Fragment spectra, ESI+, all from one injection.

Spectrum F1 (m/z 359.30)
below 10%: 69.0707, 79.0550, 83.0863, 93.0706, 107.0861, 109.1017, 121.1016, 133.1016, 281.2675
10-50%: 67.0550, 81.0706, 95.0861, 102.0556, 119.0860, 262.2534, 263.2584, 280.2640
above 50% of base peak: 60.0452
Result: Composition C20H40NO4+; not identified further. The selected precursor is its M+1 isotope peak. Eluted at 5.7 min.

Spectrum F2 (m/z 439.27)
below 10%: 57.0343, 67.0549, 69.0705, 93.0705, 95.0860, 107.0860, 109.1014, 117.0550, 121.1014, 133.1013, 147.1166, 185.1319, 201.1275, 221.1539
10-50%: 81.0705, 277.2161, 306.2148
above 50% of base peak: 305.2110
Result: Low-mass fragments fit 117.0550 C5H9O3+, 109.1014 C8H13+, 107.0860 C8H11+, 95.0860 C7H11+, 93.0705 C7H9+, 81.0705 C6H9+, 69.0705 C5H9+. Eluted at 5.0 min.

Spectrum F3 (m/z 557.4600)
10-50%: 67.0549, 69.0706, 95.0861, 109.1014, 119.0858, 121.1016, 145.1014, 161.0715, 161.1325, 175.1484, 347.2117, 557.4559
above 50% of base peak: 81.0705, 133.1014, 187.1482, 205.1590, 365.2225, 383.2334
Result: Low-mass fragments fit 161.1325 C12H17+, 145.1014 C11H13+, 119.0858 C9H11+, 109.1014 C8H13+, 95.0861 C7H11+, 81.0705 C6H9+, 69.0706 C5H9+, 67.0549 C5H7+. Eluted at 5.7 min.

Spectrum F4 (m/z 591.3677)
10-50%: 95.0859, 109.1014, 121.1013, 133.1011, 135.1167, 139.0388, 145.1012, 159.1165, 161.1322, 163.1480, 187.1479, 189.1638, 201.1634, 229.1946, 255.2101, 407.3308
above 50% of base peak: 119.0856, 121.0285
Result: Low-mass fragments fit 163.1480 C12H19+, 161.1322 C12H17+, 159.1165 C12H15+, 145.1012 C11H13+, 135.1167 C10H15+, 119.0856 C9H11+, 109.1014 C8H13+, 95.0859 C7H11+. Eluted at 5.6 min.

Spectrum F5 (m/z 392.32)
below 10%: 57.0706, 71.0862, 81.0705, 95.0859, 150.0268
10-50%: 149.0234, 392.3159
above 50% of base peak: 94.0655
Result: Low-mass fragments fit 95.0859 C7H11+, 94.0655 C6H8N+, 71.0862 C5H11+, 57.0706 C4H9+. Eluted at 5.2 min.

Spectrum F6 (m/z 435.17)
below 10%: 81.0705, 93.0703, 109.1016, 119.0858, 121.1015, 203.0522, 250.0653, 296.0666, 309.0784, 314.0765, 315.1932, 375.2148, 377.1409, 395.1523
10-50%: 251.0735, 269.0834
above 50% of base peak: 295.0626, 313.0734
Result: Low-mass fragments fit 119.0858 C9H11+, 109.1016 C8H13+, 93.0703 C7H9+, 81.0705 C6H9+. Eluted at 4.7 min.

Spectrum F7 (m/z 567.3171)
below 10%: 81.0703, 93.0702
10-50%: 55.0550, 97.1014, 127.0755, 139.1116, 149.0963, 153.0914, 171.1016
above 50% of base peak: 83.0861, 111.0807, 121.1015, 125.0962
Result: Low-mass fragments fit 97.1014 C7H13+, 93.0702 C7H9+, 83.0861 C6H11+, 81.0703 C6H9+, 55.0550 C4H7+. Eluted at 5.3 min.

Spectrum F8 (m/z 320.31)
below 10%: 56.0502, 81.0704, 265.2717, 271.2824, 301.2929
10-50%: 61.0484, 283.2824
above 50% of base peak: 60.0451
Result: Low-mass fragments fit 60.0451 C2H6NO+, 56.0502 C3H6N+. Eluted at 5.1 min.

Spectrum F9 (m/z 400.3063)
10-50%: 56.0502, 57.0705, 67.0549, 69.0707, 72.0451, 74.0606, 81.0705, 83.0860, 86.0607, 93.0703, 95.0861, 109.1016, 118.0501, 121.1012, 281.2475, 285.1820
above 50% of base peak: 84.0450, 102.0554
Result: Low-mass fragments fit 118.0501 C4H8NO3+, 102.0554 C4H8NO2+, 95.0861 C7H11+, 86.0607 C4H8NO+, 84.0450 C4H6NO+, 81.0705 C6H9+, 74.0606 C3H8NO+, 72.0451 C3H6NO+. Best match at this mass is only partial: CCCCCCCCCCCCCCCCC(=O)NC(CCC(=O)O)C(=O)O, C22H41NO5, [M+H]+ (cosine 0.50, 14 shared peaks). Eluted at 5.5 min.

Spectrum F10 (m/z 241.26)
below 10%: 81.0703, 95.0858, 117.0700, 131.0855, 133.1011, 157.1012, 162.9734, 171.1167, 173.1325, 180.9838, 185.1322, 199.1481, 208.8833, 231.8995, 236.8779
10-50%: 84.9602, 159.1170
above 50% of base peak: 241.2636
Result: No confident match or formula. Eluted at 5.3 min.

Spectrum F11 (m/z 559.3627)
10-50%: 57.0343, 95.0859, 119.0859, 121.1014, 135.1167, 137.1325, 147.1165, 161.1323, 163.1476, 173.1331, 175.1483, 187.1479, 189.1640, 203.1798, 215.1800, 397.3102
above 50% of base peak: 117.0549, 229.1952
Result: Low-mass fragments fit 173.1331 C13H17+, 161.1323 C12H17+, 137.1325 C10H17+, 135.1167 C10H15+, 119.0859 C9H11+, 117.0549 C5H9O3+, 95.0859 C7H11+, 57.0343 C3H5O+. Eluted at 4.8 min.

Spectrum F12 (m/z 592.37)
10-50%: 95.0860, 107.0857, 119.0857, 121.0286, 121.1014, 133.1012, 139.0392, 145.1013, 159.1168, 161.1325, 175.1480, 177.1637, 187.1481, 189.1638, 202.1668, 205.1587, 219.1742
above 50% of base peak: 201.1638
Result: Low-mass fragments fit 161.1325 C12H17+, 159.1168 C12H15+, 145.1013 C11H13+, 119.0857 C9H11+, 107.0857 C8H11+, 95.0860 C7H11+. Eluted at 5.4 min.

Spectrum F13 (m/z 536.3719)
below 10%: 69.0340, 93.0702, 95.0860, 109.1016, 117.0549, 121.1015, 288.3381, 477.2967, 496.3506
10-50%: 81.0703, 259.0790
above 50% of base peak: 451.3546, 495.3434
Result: Low-mass fragments fit 117.0549 C5H9O3+, 109.1016 C8H13+, 95.0860 C7H11+, 93.0702 C7H9+, 81.0703 C6H9+, 69.0340 C4H5O+. Eluted at 5.7 min.

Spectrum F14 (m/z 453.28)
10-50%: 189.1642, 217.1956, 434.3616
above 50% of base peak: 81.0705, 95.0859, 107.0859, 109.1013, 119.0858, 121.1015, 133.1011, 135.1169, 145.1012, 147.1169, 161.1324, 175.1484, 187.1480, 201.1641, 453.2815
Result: Low-mass fragments fit 161.1324 C12H17+, 147.1169 C11H15+, 135.1169 C10H15+, 119.0858 C9H11+, 109.1013 C8H13+, 107.0859 C8H11+, 95.0859 C7H11+, 81.0705 C6H9+. Eluted at 5.2 min.

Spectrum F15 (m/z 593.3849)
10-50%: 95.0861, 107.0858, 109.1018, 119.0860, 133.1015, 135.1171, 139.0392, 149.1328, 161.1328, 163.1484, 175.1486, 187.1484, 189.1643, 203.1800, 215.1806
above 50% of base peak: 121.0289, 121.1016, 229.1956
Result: Low-mass fragments fit 163.1484 C12H19+, 161.1328 C12H17+, 149.1328 C11H17+, 135.1171 C10H15+, 119.0860 C9H11+, 109.1018 C8H13+, 107.0858 C8H11+, 95.0861 C7H11+. Eluted at 5.7 min.

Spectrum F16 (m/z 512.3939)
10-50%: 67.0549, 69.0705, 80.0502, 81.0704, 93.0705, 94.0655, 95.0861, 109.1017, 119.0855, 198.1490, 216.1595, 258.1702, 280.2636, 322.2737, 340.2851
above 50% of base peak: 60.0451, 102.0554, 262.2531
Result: Low-mass fragments fit 109.1017 C8H13+, 102.0554 C4H8NO2+, 95.0861 C7H11+, 94.0655 C6H8N+, 81.0704 C6H9+, 80.0502 C5H6N+, 69.0705 C5H9+, 60.0451 C2H6NO+. Eluted at 5.8 min.

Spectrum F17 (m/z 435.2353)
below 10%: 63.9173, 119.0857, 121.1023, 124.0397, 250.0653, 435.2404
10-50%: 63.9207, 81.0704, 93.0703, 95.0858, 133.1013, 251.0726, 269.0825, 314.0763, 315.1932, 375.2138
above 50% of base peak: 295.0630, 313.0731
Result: Low-mass fragments fit 119.0857 C9H11+, 95.0858 C7H11+, 93.0703 C7H9+, 81.0704 C6H9+. Eluted at 4.8 min.

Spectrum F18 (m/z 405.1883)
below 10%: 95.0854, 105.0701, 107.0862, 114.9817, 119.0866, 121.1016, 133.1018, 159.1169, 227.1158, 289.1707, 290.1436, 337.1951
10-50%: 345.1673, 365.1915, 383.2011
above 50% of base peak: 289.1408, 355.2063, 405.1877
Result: Low-mass fragments fit 107.0862 C8H11+, 105.0701 C8H9+, 95.0854 C7H11+. Eluted at 4.8 min.

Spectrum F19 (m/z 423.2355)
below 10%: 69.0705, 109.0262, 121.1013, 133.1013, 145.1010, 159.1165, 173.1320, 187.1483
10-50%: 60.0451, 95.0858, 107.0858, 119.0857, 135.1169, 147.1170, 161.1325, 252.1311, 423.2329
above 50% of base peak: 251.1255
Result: Low-mass fragments fit 161.1325 C12H17+, 147.1170 C11H15+, 145.1010 C11H13+, 135.1169 C10H15+, 119.0857 C9H11+, 107.0858 C8H11+, 95.0858 C7H11+, 60.0451 C2H6NO+. Eluted at 5.1 min.

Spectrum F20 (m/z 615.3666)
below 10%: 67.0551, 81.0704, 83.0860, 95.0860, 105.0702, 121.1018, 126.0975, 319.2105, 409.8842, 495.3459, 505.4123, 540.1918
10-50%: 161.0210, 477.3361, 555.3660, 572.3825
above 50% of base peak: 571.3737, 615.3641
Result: Low-mass fragments fit 105.0702 C8H9+, 95.0860 C7H11+, 83.0860 C6H11+, 81.0704 C6H9+, 67.0551 C5H7+. Eluted at 5.7 min.

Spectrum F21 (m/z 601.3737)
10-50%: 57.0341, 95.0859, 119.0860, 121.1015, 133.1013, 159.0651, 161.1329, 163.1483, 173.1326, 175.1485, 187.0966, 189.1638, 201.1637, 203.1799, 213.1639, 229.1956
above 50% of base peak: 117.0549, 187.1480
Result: Low-mass fragments fit 173.1326 C13H17+, 163.1483 C12H19+, 161.1329 C12H17+, 119.0860 C9H11+, 117.0549 C5H9O3+, 95.0859 C7H11+, 57.0341 C3H5O+. Eluted at 5.3 min.

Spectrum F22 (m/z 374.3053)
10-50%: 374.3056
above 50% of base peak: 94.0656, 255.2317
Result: Low-mass fragments fit 94.0656 C6H8N+. Eluted at 5.3 min.

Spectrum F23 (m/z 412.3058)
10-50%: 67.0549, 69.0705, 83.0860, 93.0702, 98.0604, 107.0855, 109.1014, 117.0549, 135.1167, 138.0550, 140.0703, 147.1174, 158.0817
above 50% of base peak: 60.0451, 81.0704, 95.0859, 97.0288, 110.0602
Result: Low-mass fragments fit 109.1014 C8H13+, 98.0604 C5H8NO+, 97.0288 C5H5O2+, 95.0859 C7H11+, 93.0702 C7H9+, 81.0704 C6H9+, 67.0549 C5H7+, 60.0451 C2H6NO+. Eluted at 5.2 min.

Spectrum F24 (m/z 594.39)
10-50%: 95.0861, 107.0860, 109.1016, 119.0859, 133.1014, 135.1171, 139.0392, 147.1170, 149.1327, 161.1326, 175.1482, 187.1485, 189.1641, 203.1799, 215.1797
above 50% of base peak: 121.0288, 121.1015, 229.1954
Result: Best ion formula, uncertain: C37H53O6+. The selected precursor is its M+1 isotope peak. Eluted at 5.7 min.

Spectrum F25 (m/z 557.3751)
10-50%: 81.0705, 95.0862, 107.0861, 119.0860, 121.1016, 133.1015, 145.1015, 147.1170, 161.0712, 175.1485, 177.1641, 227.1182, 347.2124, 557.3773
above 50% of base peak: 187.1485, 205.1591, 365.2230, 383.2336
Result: Low-mass fragments fit 147.1170 C11H15+, 145.1015 C11H13+, 119.0860 C9H11+, 107.0861 C8H11+, 95.0862 C7H11+, 81.0705 C6H9+. Eluted at 5.7 min.

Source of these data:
Organism or sample type: Euphorbiaceae
Acquired on: Q-Exactive Plus
Preparation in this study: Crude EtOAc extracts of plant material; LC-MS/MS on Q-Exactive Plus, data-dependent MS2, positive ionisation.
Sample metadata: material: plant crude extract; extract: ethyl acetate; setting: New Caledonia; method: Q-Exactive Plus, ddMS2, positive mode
Project: New Caledonian Euphorbiaceae part2
